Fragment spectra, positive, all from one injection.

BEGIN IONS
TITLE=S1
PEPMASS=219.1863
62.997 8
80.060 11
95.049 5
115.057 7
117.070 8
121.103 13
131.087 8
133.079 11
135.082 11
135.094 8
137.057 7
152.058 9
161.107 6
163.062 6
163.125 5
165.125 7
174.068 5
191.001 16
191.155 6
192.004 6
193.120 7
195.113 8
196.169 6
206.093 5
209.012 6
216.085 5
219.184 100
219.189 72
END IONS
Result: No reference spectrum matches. No formula scored well. Neutral losses: C2H4 to 191.155, C4H8 to 163.125. Retention time: 29.4 min. Collision energy 15.

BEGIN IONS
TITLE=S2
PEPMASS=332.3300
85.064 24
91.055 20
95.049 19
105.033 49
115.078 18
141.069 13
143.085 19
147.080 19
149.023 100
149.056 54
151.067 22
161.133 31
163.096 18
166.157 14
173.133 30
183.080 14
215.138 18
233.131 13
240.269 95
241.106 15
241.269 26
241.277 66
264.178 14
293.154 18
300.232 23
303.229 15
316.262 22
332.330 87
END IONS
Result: Best ion formula, uncertain: C23H42N+. Some main peaks are unassigned, so the spectrum may be mixed. Retention time: 29.4 min. Collision energy 15.

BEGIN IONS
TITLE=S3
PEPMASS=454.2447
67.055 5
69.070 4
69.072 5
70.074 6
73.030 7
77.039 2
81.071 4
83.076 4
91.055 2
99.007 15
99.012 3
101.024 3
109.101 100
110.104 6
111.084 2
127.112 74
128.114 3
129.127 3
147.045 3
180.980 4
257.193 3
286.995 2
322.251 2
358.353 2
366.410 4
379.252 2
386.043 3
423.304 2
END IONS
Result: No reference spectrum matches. Candidate ion formulas, none certain: C20H40NO8S+ (score 0.27, explains 74%). By mass alone: 73.030 C3H5O2+, 67.055 C5H7+. Retention time: 29.4 min. Collision energy 15.

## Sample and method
Instrument: Waters SYNAPT G2-S
